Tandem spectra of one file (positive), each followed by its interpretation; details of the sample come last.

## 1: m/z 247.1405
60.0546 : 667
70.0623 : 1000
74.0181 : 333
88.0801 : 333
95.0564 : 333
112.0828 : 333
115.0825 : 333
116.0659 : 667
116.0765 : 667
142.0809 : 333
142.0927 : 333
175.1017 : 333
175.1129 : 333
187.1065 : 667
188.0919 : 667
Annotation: Composition C9H19N4O4+; not identified further. A better scan would help confirm this. RT = 5.6 min

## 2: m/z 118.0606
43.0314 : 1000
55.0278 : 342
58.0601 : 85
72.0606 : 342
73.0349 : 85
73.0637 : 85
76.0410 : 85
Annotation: Likely formula C3H7N3O2 ([M+H]+, ion C3H8N3O2+). Much of the strong signal is not assigned to this ion. RT = 5.7 min

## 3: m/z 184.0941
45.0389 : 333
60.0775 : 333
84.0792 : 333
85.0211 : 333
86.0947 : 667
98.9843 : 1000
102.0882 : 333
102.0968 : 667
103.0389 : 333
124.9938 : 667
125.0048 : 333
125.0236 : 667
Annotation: Composition C7H15NNaO3+; not identified further. Another ion of the same compound would help confirm this. Much of the strong signal is not assigned to this ion. RT = 5.7 min

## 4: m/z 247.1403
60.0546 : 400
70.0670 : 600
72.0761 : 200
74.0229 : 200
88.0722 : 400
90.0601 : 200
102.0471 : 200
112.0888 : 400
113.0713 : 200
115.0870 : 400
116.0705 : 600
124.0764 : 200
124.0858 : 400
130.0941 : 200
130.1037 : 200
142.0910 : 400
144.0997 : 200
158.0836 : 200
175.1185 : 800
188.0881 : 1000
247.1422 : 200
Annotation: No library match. No formula scored well. By mass alone: 116.0705 C5H10NO2+, 115.0870 C5H11N2O+, 113.0713 C5H9N2O+, 74.0229 C2H4NO2+. RT = 5.7 min

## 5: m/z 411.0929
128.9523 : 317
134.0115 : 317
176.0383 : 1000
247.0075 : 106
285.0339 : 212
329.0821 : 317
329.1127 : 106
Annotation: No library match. No formula scored well. RT = 5.7 min

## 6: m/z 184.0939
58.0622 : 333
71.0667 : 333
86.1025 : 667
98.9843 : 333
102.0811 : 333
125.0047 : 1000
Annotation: Composition C7H15NNaO3+; not identified further. Another ion of the same compound would help confirm this. Much of the strong signal is not assigned to this ion. RT = 5.7 min

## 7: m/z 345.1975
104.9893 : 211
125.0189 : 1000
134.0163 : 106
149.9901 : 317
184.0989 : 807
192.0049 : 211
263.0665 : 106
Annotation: Composition C14H30N2NaO6+; not identified further. Another ion of the same compound would help confirm this. The spectrum may be mixed. RT = 5.7 min

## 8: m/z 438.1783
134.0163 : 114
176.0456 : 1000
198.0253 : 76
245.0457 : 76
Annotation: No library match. Tentative formulas, best first: C20H29N3O6P+ (93% of fragment height). RT = 5.7 min

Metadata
Sample origin: Homo sapiens
Mass spectrometer: ABI Sciex 6600 TripleTOF
Study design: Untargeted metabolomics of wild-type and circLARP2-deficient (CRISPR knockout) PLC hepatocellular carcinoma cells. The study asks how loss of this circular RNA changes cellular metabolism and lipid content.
Genotype: circLARP2 knockout
Material: Cultured cells
Strain: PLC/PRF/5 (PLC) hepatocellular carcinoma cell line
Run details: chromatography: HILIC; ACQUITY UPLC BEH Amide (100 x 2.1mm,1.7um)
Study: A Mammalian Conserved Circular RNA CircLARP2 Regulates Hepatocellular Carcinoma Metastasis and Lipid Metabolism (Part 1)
